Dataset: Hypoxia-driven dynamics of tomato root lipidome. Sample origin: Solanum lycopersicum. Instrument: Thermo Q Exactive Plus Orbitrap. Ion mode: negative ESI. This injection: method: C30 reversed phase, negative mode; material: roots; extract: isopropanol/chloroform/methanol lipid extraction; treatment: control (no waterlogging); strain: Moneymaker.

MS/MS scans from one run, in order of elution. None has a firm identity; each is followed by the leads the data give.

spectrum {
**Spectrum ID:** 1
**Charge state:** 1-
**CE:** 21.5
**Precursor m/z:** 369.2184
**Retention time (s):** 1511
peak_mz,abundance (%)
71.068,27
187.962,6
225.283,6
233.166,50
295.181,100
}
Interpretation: Best ion formula, uncertain: C22H29N2O3-. (p = 0.56).
Peak formulas, by exact mass: 295.181 C19H23N2O- | 233.166 C14H21N2O-

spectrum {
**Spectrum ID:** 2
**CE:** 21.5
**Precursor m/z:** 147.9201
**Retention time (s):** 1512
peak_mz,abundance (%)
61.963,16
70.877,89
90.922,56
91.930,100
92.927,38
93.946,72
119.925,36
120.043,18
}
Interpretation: Likely inorganic or metal-containing ion. (p = 0.80)

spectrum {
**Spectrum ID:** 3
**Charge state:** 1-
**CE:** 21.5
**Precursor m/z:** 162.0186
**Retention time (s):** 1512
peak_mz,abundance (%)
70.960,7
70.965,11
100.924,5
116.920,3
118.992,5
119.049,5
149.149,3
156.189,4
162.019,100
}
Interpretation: Likely inorganic or metal-containing ion. (p = 0.80)
